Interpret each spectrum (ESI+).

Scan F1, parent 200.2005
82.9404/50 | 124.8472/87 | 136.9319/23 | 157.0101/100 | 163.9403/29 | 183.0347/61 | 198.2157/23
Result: Tentative composition C12H26NO+. Much of the strong signal is not assigned to this ion. tR 14.1 min.

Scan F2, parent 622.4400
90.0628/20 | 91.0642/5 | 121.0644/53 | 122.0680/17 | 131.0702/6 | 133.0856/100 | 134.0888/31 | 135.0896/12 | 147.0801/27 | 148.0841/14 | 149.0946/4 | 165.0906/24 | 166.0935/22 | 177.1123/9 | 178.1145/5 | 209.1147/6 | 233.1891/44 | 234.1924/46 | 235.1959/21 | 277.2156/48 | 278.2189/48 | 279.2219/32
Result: Tentative composition C32H62NO10+. What was isolated is the M+2 isotope of that ion. Estimated probability 0.72. tR 14.1 min.

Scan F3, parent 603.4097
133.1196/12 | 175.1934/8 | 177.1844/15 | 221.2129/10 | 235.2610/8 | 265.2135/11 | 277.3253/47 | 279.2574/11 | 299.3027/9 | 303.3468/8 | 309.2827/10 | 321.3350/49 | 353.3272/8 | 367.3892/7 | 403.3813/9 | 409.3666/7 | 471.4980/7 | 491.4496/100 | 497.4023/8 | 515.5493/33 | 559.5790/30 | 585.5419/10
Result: Tentative composition C32H59O10+. A better scan would help confirm this. Much of the strong signal is not assigned to this ion. tR 14.2 min.

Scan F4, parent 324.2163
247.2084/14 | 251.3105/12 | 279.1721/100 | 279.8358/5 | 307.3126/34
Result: Tentative composition C18H30NO4+. A better scan would help confirm this. Much of the strong signal is not assigned to this ion. tR 14.2 min.

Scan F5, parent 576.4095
121.0647/34 (C8H9O+) | 131.0702/5 (C6H11O3+) | 133.0858/100 (C6H13O3+) | 147.0803/17 (C10H11O+) | 149.0959/5 (C10H13O+) | 165.0909/41 (C10H13O2+) | 177.1120/26 (C8H17O4+) | 191.1066/6 (C12H15O2+) | 209.1170/16 (C12H17O3+) | 233.1899/54 (C16H25O+) | 234.1932/5 | 259.2057/6 (C18H27O+) | 277.2161/88 (C18H29O2+) | 278.2193/10 | 321.2421/7 | 447.2586/7 (C22H39O9+)
Result: [M+NH4]+ of C30H54O9; best candidate, uncertain: Anapoe-X-114, CC(C)(C)CC(C)(C)c1ccc(OCCOCCOCCOCCOCCOCCOCCOCCO)cc1. Likely class: Benzene and substituted derivatives. Estimated probability 0.61. tR 14.3 min.
Chance of each structure for C30H54O9 [M+NH4]+: 61% Anapoe-X-114, CC(C)(C)CC(C)(C)c1ccc(OCCOCCOCCOCCOCCOCCOCCOCCO)cc1; 39% something else

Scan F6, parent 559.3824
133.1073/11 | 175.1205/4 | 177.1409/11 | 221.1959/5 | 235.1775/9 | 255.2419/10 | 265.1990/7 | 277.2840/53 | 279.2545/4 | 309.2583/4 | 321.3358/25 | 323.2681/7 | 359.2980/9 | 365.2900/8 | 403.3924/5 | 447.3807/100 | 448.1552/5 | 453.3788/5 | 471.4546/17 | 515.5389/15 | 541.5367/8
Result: Ion formula C30H55O9+; adduct and structure open. A better scan would help confirm this. tR 14.4 min.

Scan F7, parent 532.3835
121.0645/31 (C8H9O+) | 133.0855/100 | 147.0800/12 (C10H11O+) | 165.0905/46 (C10H13O2+) | 177.1115/26 | 191.1061/6 (C12H15O2+) | 209.1166/23 (C12H17O3+) | 221.1375/5 | 233.1893/38 (C16H25O+ from *CCOc1ccc(C(C)(C)CC(C)(C)C)cc1) | 259.2048/5 (C18H27O+) | 277.2156/79 (C18H29O2+ from *CCOCCOc1ccc(C(C)(C)CC(C)(C)C)cc1) | 315.1793/7 (C16H27O6+) | 321.2415/11 | 359.2053/6 (C18H31O7+) | 403.2314/30 (C20H35O8+ from *c1ccc(OCCOCCOCCOCCOCCOCCOCCO)cc1) | 515.3565/12 (C28H51O8+)
Result: Likely CC(C)(C)CC(C)(C)c1ccc(OCCOCCOCCOCCOCCOCCOCCO)cc1 (C28H50O8, [M+NH4]+). Likely class: Benzene and substituted derivatives. Estimated probability 0.74. tR 14.6 min.
Chance of each structure for C28H50O8 [M+NH4]+: 74% CC(C)(C)CC(C)(C)c1ccc(OCCOCCOCCOCCOCCOCCOCCO)cc1; 26% something else

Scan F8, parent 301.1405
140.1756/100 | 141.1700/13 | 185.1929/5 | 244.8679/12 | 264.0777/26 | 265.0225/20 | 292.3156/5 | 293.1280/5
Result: Tentative composition C16H22NaO4+. A better scan would help confirm this. tR 14.6 min.

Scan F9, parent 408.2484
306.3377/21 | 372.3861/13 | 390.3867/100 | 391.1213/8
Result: Tentative composition C21H34N3O5+. A better scan would help confirm this. Much of the strong signal is not assigned to this ion. tR 14.6 min.

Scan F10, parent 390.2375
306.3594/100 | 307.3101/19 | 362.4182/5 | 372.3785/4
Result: Tentative composition C21H32N3O4+. Another ion of the same compound would help confirm this. Much of the strong signal is not assigned to this ion. tR 14.7 min.

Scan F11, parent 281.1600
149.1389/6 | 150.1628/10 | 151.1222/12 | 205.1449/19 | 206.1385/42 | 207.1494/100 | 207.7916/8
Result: Fragments with one fitting formula: 151.1222 C9H15N2+, 149.1389 C5H17N4O+. tR 14.7 min.

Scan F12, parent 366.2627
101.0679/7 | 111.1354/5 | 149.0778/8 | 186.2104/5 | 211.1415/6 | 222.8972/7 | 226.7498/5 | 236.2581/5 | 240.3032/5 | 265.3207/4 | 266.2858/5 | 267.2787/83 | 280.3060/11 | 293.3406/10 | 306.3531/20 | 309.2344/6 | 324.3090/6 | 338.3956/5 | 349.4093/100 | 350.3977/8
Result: Tentative composition C21H36NO4+. A better scan would help confirm this. Much of the strong signal is not assigned to this ion. tR 14.7 min.

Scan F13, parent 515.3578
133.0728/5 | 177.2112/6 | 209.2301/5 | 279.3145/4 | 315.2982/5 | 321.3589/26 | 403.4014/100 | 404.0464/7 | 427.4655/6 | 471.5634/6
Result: Ion formula C28H51O8+; adduct and structure open. A better scan would help confirm this. Much of the strong signal is not assigned to this ion. tR 14.7 min.

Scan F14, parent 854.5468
103.0388/100 (C4H7O3+) | 121.0645/8 (C8H9O+) | 133.0856/6 (C6H13O3+) | 147.0648/9 (C6H11O4+) | 147.0801/7 (C10H11O+) | 165.0907/7 (C10H13O2+) | 233.1895/22 (C16H25O+) | 277.2158/26 (C18H29O2+)
Result: Tentatively CCCCCCCCc1ccc(OCCOCCOCCOCCOCCOCCOCCOCCOCCOCCOCCOCCOCCOCC(=O)O)cc1 or a related isomer (C42H76O16, [M+NH4]+). Estimated probability 0.51. tR 14.7 min.
Chance of each structure for C42H76O16 [M+NH4]+: 30% CCCCCCCCc1ccc(OCCOCCOCCOCCOCCOCCOCCOCCOCCOCCOCCOCCOCCOCC(=O)O)cc1; 12% CC(C)(C)CC(C)(C)c1ccc(OCCOCCOCCOCCOCCOCCOCCOCCOCCOCCOCCOCCOCCOCC(=O)O)cc1 (in silico); 58% something else

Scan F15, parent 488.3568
121.0646/51 (C8H9O+) | 133.0856/100 | 147.0802/15 (C10H11O+) | 165.0907/73 (C10H13O2+) | 177.1118/26 | 191.1063/5 (C12H15O2+) | 209.1168/32 (C12H17O3+) | 233.1896/41 (C16H25O+ from *CCOc1ccc(C(C)(C)CC(C)(C)C)cc1) | 271.1535/11 (C14H23O5+) | 277.2159/82 | 315.1796/9 (C16H27O6+) | 321.2417/7 | 359.2057/65 (C18H31O7+ from *c1ccc(OCCOCCOCCOCCOCCOCCO)cc1) | 471.3309/13 (C26H47O7+)
Result: Likely CC(C)(C)CC(C)(C)c1ccc(OCCOCCOCCOCCOCCOCCO)cc1 (C26H46O7, [M+NH4]+). Likely class: Benzene and substituted derivatives. Estimated probability 0.73. tR 14.8 min.
Chance of each structure for C26H46O7 [M+NH4]+: 73% CC(C)(C)CC(C)(C)c1ccc(OCCOCCOCCOCCOCCOCCO)cc1; 27% something else

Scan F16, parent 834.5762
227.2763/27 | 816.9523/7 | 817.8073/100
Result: Tentative composition C40H84NO16+. A better scan would help confirm this. Much of the strong signal is not assigned to this ion. tR 14.9 min.

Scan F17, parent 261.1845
187.1289/7 | 191.1415/100 (C13H19O+) | 191.8576/10 | 201.2263/4 | 243.2864/31
Result: Ion C17H25O2+, likely [M+H]+ of C17H24O2; structure open. A better scan would help confirm this. Estimated probability 0.80. tR 14.9 min.

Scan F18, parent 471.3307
93.0697/4 (C7H9+) | 121.0645/100 (C8H9O+) | 133.0856/92 | 147.0800/27 (C10H11O+) | 149.0956/6 (C10H13O+) | 165.0906/81 (C10H13O2+) | 177.1116/16 | 209.1167/23 (C12H17O3+) | 233.1894/73 (C16H25O+) | 271.1533/5 (C14H23O5+) | 277.2156/81 (C18H29O2+) | 359.2053/11 (C18H31O7+)
Result: [M+H]+ of C26H46O7; best candidate, uncertain: CC(C)(C)CC(C)(C)c1ccc(OCCOCCOCCOCCOCCOCCO)cc1. Likely class: Benzene and substituted derivatives. Estimated probability 0.67. tR 15.0 min.
Chance of each structure for C26H46O7 [M+H]+: 67% CC(C)(C)CC(C)(C)c1ccc(OCCOCCOCCOCCOCCOCCO)cc1; 33% something else

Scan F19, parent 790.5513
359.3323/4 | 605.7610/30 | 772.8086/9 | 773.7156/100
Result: Ion formula C38H80NO15+; adduct and structure open. A better scan would help confirm this. Much of the strong signal is not assigned to this ion. tR 15.0 min.

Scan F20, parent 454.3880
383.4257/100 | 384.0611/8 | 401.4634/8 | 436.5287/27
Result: Tentative composition C27H52NO4+. A better scan would help confirm this. Much of the strong signal is not assigned to this ion. tR 15.1 min.

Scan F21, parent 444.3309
121.0645/35 (C8H9O+) | 133.0856/55 | 147.0800/7 (C10H11O+) | 165.0906/51 (C10H13O2+) | 177.1116/11 | 209.1166/22 (C12H17O3+) | 227.1273/6 (C12H19O4+) | 233.1895/16 (C16H25O+ from *CCOc1ccc(C(C)(C)CC(C)(C)C)cc1) | 271.1531/6 (C14H23O5+) | 277.2156/29 | 315.1793/100 (C16H27O6+ from *c1ccc(OCCOCCOCCOCCOCCO)cc1) | 427.3040/11 (C24H43O6+)
Result: Likely CC(C)(C)CC(C)(C)c1ccc(OCCOCCOCCOCCOCCO)cc1 (C24H42O6, [M+NH4]+). Likely class: Benzene and substituted derivatives. Estimated probability 0.71. tR 15.1 min.
Chance of each structure for C24H42O6 [M+NH4]+: 71% CC(C)(C)CC(C)(C)c1ccc(OCCOCCOCCOCCOCCO)cc1; 4% CCCCCC(C)(C)c1ccc(OCCOCCOCCOCCOCCO)cc1; 25% something else

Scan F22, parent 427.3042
93.0699/5 (C7H9+) | 121.0645/100 (C8H9O+) | 133.0856/87 | 147.0800/18 (C10H11O+) | 165.0905/87 (C10H13O2+) | 177.1115/13 | 209.1166/32 (C12H17O3+) | 227.1271/7 (C12H19O4+) | 233.1893/40 (C16H25O+) | 271.1530/7 (C14H23O5+) | 277.2156/47 (C18H29O2+) | 315.1793/47 (C16H27O6+)
Result: [M+H]+ of C24H42O6; best candidate, uncertain: CC(C)(C)CC(C)(C)c1ccc(OCCOCCOCCOCCOCCO)cc1. Likely class: Benzene and substituted derivatives. Estimated probability 0.69. tR 15.2 min.
Chance of each structure for C24H42O6 [M+H]+: 69% CC(C)(C)CC(C)(C)c1ccc(OCCOCCOCCOCCOCCO)cc1; 4% CCCCCC(C)(C)c1ccc(OCCOCCOCCOCCOCCO)cc1; 27% something else

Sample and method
Source: Homo sapiens
MS platform: LTQ Orbitrap Velos
Sample metadata: time: 12 h; material: primary human airway epithelial cells; method: lipidomics LC-MS/MS positive mode, HSS T3 column, LTQ Orbitrap Velos; treatment: icMERS-CoV infection
Data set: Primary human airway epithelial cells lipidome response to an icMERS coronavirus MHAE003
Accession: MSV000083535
